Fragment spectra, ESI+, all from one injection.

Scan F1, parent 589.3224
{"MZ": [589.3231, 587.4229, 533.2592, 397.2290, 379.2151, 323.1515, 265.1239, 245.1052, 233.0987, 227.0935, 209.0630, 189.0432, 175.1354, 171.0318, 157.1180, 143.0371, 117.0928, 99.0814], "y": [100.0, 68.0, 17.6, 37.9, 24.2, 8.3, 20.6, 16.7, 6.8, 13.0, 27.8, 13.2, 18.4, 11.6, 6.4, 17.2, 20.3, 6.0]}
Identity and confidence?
Precursor loses C4H8 to 533.2592. Low-mass fragments fit 117.0928 C6H13O2+. Formula: undetermined. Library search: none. It comes off at 8.4 min.

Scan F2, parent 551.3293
{"MZ": [551.3286, 549.3878, 549.3134, 496.2688, 495.2631, 493.2537, 478.2590, 477.2542, 452.2784, 451.2742, 450.2630, 449.2578, 421.1911, 393.1961, 177.1154, 157.0160, 139.0054, 133.0869], "y": [100.0, 0.6, 6.9, 0.9, 4.7, 1.2, 2.9, 10.1, 0.7, 4.4, 1.5, 8.5, 1.3, 0.7, 0.7, 1.1, 0.6, 0.8], "assignment": ["precursor", "", "", "", "C29H36FN2O4+ (C4H8 lost)", "C29H34FN2O4+ (C4H10 lost)", "", "C29H34FN2O3+ (C4H10O lost)", "", "", "", "", "C25H26FN2O3+", "C24H26FN2O2+", "", "", "", ""]}
Identity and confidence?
C33H44FN2O4+; most likely C33H43FN2O4 as [M+H]+. No structure assigned. This scan alone may not settle the call. Estimated probability 0.71. It comes off at 8.4 min.
Structure candidates for C33H43FN2O4 [M+H]+, most likely first: Cc1nc2c(cc(C3CCC(C)(C)CC3)n2C)c(-c2cc(F)c3c(c2C)CCCO3)c1C(OC(C)(C)C)C(=O)O, p=0.27; other, p=0.73

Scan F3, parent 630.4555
{"MZ": [627.4426, 621.4285, 563.3839, 545.3735, 505.3441, 447.3019, 429.2909, 389.2577, 371.2438, 331.2125, 313.2049, 233.1772, 186.1272, 175.1354, 157.1250, 117.0924, 115.0774, 99.0825], "y": [19.5, 21.4, 36.8, 10.6, 35.4, 46.5, 13.8, 45.4, 14.1, 13.4, 22.2, 24.7, 12.1, 68.3, 15.4, 100.0, 22.2, 14.3], "assignment": ["", "", "", "C27H54NaO9+ (C5H11N lost)", "", "", "", "C20H37O7+", "C18H36NaO6+", "", "", "C12H25O4+", "", "", "", "C6H13O2+", "C6H11O2+", "C6H11O+"]}
Identity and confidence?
Best ion formula, uncertain: C32H65NNaO9+. This ion alone may not settle the call. Estimated probability 0.74. It comes off at 8.6 min.

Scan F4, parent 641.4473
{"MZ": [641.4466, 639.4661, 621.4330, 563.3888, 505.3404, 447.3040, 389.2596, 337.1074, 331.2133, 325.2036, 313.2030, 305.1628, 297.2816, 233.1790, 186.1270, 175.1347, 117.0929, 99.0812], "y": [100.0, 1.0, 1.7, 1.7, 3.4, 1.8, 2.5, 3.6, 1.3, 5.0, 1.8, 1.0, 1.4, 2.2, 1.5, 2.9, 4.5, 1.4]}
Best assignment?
Low-mass fragments fit 117.0929 C6H13O2+. Formula: undetermined. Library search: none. It comes off at 8.6 min.

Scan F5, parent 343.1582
{"MZ": [341.2704, 164.0804, 163.0774, 106.0371, 105.0349], "y": [5.8, 18.7, 100.0, 6.1, 87.4], "assignment": ["", "", "C10H11O2+", "", "C7H5O+"]}
Identity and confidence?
Tentatively Di(propylene glycol) dibenzoate, CC(COCC(C)OC(=O)c1ccccc1)OC(=O)c1ccccc1 or a related isomer (C20H22O5, [M+H]+). This scan alone may not settle the call. Estimated probability 0.64. It comes off at 8.7 min.
Structure candidates for C20H22O5 [M+H]+, most likely first: Di(propylene glycol) dibenzoate, CC(COCC(C)OC(=O)c1ccccc1)OC(=O)c1ccccc1, p=0.44; 2-(2-benzoyloxypropoxy)propyl benzoate, CC(COC(=O)c1ccccc1)OCC(C)OC(=O)c1ccccc1, p=0.08; 3-(3-benzoyloxypropoxy)propyl benzoate, O=C(OCCCOCCCOC(=O)c1ccccc1)c1ccccc1, p=0.07; 2-(1-benzoyloxypropan-2-yloxy)propyl benzoate, CC(COC(=O)c1ccccc1)OC(C)COC(=O)c1ccccc1, p=0.06; other, p=0.35

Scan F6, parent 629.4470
{"MZ": [627.4283, 626.4254, 619.4138, 503.3253, 447.2966, 445.2840, 387.2388, 369.2285, 329.1962, 311.1886, 267.0174, 173.1173, 156.0982, 149.0622, 117.0930, 116.0806, 115.0770, 81.0339], "y": [14.7, 7.3, 9.0, 11.2, 8.0, 14.4, 18.5, 8.2, 7.4, 14.5, 12.6, 12.2, 7.4, 8.8, 14.6, 7.5, 100.0, 9.2], "assignment": ["", "", "", "", "", "", "", "", "", "C17H27O5+", "", "C9H17O3+", "", "", "C6H13O2+", "", "C6H11O2+", "C5H5O+"]}
Which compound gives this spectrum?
Best ion formula, uncertain: C36H62NaO7+. This scan alone may not settle the call. Estimated probability 0.52. It comes off at 8.7 min.

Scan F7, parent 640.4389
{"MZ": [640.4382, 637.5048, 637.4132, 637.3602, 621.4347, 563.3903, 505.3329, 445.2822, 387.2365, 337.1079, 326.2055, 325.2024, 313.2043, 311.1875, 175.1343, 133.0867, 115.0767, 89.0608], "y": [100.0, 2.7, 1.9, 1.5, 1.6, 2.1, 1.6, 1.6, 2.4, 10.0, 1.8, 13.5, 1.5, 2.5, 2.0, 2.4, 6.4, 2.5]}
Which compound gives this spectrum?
Low-mass fragments fit 89.0608 C4H9O2+. Formula: undetermined. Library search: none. It comes off at 8.7 min.

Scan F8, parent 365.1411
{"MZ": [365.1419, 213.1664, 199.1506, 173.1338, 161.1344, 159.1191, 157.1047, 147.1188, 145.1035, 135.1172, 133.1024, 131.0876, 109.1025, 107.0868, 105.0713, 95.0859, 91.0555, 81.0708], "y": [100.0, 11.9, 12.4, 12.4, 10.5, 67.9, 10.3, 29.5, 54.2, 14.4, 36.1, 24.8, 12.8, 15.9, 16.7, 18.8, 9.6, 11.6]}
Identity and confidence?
Best ion formula, uncertain: C22H21O5+. It comes off at 8.7 min.

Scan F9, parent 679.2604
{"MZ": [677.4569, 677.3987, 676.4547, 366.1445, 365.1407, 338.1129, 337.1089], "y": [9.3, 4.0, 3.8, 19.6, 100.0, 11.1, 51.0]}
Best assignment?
Formula candidates: C33H43O15+ (79% of fragment height). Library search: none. It comes off at 8.8 min.

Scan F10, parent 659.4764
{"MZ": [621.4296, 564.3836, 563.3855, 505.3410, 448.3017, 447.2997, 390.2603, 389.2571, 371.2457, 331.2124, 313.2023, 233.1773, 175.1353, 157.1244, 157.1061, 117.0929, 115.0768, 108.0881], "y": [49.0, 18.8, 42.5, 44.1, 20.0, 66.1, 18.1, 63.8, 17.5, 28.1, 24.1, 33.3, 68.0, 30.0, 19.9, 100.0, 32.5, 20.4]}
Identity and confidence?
Low-mass fragments fit 157.1244 C9H17O2+, 117.0929 C6H13O2+. Formula: undetermined. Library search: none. It comes off at 8.9 min.

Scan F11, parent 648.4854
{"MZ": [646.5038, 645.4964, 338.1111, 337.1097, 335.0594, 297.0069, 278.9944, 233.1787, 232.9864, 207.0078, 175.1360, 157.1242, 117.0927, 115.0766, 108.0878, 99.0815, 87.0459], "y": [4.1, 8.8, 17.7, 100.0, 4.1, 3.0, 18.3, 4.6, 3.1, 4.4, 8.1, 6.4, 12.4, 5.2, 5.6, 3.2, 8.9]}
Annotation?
Low-mass fragments fit 157.1242 C9H17O2+, 87.0459 C4H7O2+. Formula: undetermined. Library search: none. It comes off at 8.9 min.

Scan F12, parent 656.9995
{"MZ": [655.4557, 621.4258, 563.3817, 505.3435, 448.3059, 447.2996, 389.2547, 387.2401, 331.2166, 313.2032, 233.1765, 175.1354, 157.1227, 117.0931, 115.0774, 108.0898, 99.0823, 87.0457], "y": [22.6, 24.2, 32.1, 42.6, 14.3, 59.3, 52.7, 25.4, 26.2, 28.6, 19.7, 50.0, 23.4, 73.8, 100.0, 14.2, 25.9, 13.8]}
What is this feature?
Low-mass fragments fit 117.0931 C6H13O2+, 115.0774 C6H11O2+, 99.0823 C6H11O+, 87.0457 C4H7O2+. Formula: undetermined. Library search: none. It comes off at 8.9 min.

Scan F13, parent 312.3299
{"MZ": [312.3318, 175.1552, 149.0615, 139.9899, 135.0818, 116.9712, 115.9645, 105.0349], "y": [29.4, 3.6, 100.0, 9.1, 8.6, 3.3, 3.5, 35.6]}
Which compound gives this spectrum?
Composition C20H42NO+; not identified further. This scan alone may not settle the call. Some main peaks are unassigned, so the spectrum may be mixed. It comes off at 8.9 min.

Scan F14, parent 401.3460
{"MZ": [401.3469, 399.3134, 384.3381, 383.3377, 365.3243, 291.2708, 247.2464, 175.1134, 163.1129, 159.1175, 157.1039, 149.1349, 135.1172, 123.1193, 109.1023, 107.0866, 95.0870, 81.0718], "y": [100.0, 9.3, 14.0, 30.0, 18.0, 33.2, 9.2, 21.5, 9.5, 17.5, 9.1, 9.5, 8.6, 9.2, 9.3, 8.6, 21.6, 16.0], "assignment": ["precursor", "", "", "", "C27H41+ (2 H2O lost)", "C20H35O+", "", "C12H15O+", "C11H15O+", "C12H15+", "", "", "C10H15+", "", "C8H13+", "C8H11+", "C7H11+", "C6H9+"]}
Best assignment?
C27H45O2+; most likely C27H44O2 as [M+H]+. No structure assigned. Class: Steroids and steroid derivatives. This scan alone may not settle the call. Estimated probability 0.89. It comes off at 9.0 min.
Structure candidates for C27H44O2 [M+H]+, most likely first: 7-Oxocholesterol, CC(C)CCCC(C)C1CCC2C3C(=O)C=C4CC(O)CCC4(C)C3CCC12C, p=0.46; CC(C)CCCC(C)C1CC(O)C2C3CC=C4CC(=O)CCC4(C)C3CCC12C, p=0.09; CC(C)CCCC(C)C1CCC2C3=C(C(=O)CC21C)C1(C)CCC(O)CC1CC3, p=0.05; CC(C)CCCC(C)C1CCC2C3C(=O)C=C4CCCC(O)C4(C)C3CCC12C, p=0.03; other, p=0.37

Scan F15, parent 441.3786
{"MZ": [441.3783, 423.3706, 288.2425, 287.2406, 235.1726, 233.1930, 215.1799, 191.1803, 189.1660, 177.1660, 149.0976, 147.1184, 137.1349, 135.1183, 133.1035, 121.1023, 109.1024, 95.0868], "y": [100.0, 3.7, 2.8, 13.3, 4.9, 4.4, 2.5, 2.7, 3.7, 3.0, 6.1, 2.7, 3.0, 5.5, 2.9, 3.6, 3.2, 3.4], "assignment": ["precursor", "", "", "C20H31O+", "", "C16H25O+", "C16H23+", "C14H23+", "C14H21+", "C13H21+", "C10H13O+", "C11H15+", "", "C10H15+", "", "C9H13+", "C8H13+", "C7H11+"]}
What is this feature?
Likely 11-oxo-alpha-amyrin, CC1CCC2(C)CCC3(C)C(=CC(=O)C4C5(C)CCC(O)C(C)(C)C5CCC43C)C2C1C (C30H48O2, [M+H]+). Class: Prenol lipids. Estimated probability 0.72. It comes off at 9.0 min.
Structure candidates for C30H48O2 [M+H]+, most likely first: 11-oxo-alpha-amyrin, CC1CCC2(C)CCC3(C)C(=CC(=O)C4C5(C)CCC(O)C(C)(C)C5CCC43C)C2C1C, p=0.72; 11-oxo-beta-amyrin, CC1(C)CCC2(C)CCC3(C)C(=CC(=O)C4C5(C)CCC(O)C(C)(C)C5CCC43C)C2C1, p=0.16; other, p=0.12

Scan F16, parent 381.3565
{"MZ": [381.3565, 255.2112, 199.1491, 173.1351, 161.1333, 159.1185, 157.1026, 147.1178, 145.1027, 133.1027, 131.0863, 123.1197, 109.1031, 107.0871, 105.0714, 97.1030, 95.0866, 81.0710], "y": [51.7, 15.4, 17.2, 28.7, 24.3, 89.2, 23.9, 47.0, 100.0, 45.7, 29.7, 16.7, 20.3, 21.3, 32.1, 18.2, 35.5, 21.5], "assignment": ["precursor", "C19H27+", "C15H19+", "", "C12H17+", "C12H15+", "C12H13+", "C11H15+", "C11H13+", "C10H13+", "C10H11+", "", "C8H13+", "C8H11+", "C8H9+", "C7H13+", "C7H11+", "C6H9+"]}
Best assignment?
C28H45+; most likely C28H48O2 as [M+H-2H2O]+. No structure assigned. Estimated probability 0.72. It comes off at 9.0 min.

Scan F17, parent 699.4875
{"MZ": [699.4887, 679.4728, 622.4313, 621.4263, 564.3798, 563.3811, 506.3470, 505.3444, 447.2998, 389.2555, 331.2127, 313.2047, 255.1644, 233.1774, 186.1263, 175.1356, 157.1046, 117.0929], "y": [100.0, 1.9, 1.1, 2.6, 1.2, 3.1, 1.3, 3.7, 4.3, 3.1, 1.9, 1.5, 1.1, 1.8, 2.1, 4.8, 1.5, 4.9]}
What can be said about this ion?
Low-mass fragments fit 117.0929 C6H13O2+. Formula: undetermined. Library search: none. It comes off at 9.0 min.

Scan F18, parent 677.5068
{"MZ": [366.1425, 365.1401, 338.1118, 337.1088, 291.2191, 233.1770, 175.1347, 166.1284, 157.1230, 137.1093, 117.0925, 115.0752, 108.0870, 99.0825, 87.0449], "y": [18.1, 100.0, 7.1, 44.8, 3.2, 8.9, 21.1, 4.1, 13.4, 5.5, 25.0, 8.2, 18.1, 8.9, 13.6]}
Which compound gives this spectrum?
Best ion formula, uncertain: C37H70N2NaO7+. This scan alone may not settle the call. It comes off at 9.1 min.

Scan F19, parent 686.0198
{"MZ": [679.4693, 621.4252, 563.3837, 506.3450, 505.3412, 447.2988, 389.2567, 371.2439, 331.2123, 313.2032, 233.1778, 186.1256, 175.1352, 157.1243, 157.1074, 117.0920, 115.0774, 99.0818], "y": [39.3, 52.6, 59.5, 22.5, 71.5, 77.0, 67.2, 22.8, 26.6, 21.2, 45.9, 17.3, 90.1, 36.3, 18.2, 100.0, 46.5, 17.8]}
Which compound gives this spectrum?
Low-mass fragments fit 157.1243 C9H17O2+, 115.0774 C6H11O2+. Formula: undetermined. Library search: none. It comes off at 9.1 min.

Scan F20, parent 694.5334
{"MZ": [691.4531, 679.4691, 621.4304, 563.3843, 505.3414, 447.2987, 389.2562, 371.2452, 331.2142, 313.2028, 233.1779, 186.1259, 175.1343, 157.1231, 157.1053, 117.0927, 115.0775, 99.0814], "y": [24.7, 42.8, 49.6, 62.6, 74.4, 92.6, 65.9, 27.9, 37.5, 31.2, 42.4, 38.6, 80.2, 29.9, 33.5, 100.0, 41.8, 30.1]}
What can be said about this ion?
Low-mass fragments fit 115.0775 C6H11O2+. Formula: undetermined. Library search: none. It comes off at 9.1 min.

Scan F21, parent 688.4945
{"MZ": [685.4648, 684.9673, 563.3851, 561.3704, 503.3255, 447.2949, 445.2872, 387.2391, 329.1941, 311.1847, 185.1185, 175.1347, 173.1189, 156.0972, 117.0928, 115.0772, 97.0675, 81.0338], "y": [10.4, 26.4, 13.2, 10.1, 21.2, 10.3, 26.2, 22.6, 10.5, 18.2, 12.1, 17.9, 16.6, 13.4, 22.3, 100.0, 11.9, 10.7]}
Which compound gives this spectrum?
Low-mass fragments fit 117.0928 C6H13O2+, 115.0772 C6H11O2+. Formula: undetermined. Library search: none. It comes off at 9.1 min.

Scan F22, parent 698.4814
{"MZ": [698.4823, 696.4627, 695.5171, 679.4805, 622.4136, 621.4169, 505.3363, 503.3262, 447.2966, 445.2846, 389.2550, 387.2422, 255.1616, 177.1113, 175.1341, 133.0869, 117.0930, 115.0757], "y": [100.0, 2.2, 2.5, 2.2, 2.2, 2.2, 2.8, 2.8, 4.5, 4.2, 2.3, 2.4, 2.2, 2.7, 2.2, 4.2, 4.1, 7.7], "assignment": ["precursor", "", "", "", "", "", "", "", "", "", "", "", "C14H23O4+", "", "C9H19O3+", "", "C6H13O2+", "C6H11O2+"]}
What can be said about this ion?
C38H69NO8P+; most likely C38H68NO8P as [M+H]+. No structure assigned. This scan alone may not settle the call. Estimated probability 0.74. It comes off at 9.2 min.

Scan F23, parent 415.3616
{"MZ": [415.3620, 398.3540, 397.3558, 379.3421, 253.1994, 177.1294, 175.1127, 171.1160, 163.1145, 159.1189, 157.1024, 147.1164, 135.0806, 123.1193, 121.0669, 109.1022, 95.0876, 81.0716], "y": [100.0, 9.2, 36.9, 15.8, 8.1, 8.2, 19.0, 7.4, 10.2, 15.4, 9.6, 13.8, 8.5, 13.3, 8.9, 12.1, 13.1, 10.5], "assignment": ["precursor", "", "", "", "", "C12H17O+", "C12H15O+", "C13H15+", "", "C12H15+", "C12H13+", "C11H15+", "C9H11O+", "", "C8H9O+", "C8H13+", "C7H11+", "C6H9+"]}
What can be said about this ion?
C28H47O2+; most likely C28H46O2 as [M+H]+. No structure assigned. Class: Steroids and steroid derivatives. This scan alone may not settle the call. Estimated probability 0.76. It comes off at 9.2 min.
Structure candidates for C28H46O2 [M+H]+, most likely first: CC(C)C(C)CCC(C)C1CCC2C3C(C=O)=C4CC(O)CCC4(C)C3CCC12C, p=0.18; CCC(CCCC1CCC2C3C(=O)C=C4CC(O)CCC4(C)C3CCC12C)C(C)C, p=0.09; 7-Ketocampesterol, CC(C)C(C)CCC(C)C1CCC2C3C(=O)C=C4CC(O)CCC4(C)C3CCC12C, p=0.07; CC(CCCC(C)(C)C)C1CCC2C3C(=O)C=C4CC(O)CCC4(C)C3CCC12C, p=0.05; other, p=0.61

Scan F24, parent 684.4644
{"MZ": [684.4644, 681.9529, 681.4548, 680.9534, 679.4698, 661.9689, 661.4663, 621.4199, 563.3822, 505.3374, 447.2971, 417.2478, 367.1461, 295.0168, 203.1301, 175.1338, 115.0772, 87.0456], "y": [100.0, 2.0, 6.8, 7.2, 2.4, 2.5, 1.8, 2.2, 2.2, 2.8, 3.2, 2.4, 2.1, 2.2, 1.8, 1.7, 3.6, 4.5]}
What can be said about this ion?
Low-mass fragments fit 115.0772 C6H11O2+, 87.0456 C4H7O2+. Formula: undetermined. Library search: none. It comes off at 9.2 min.

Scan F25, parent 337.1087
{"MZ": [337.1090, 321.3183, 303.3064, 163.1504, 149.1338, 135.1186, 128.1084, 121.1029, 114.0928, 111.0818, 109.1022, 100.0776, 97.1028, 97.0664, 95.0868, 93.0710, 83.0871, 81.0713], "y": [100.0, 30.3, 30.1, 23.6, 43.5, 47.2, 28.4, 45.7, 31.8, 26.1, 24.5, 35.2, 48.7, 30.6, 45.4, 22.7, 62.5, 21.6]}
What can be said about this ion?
Best ion formula, uncertain: C18H18NaO5+. This scan alone may not settle the call. It comes off at 9.2 min.

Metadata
Source: Homo sapiens
MS platform: maXis
Study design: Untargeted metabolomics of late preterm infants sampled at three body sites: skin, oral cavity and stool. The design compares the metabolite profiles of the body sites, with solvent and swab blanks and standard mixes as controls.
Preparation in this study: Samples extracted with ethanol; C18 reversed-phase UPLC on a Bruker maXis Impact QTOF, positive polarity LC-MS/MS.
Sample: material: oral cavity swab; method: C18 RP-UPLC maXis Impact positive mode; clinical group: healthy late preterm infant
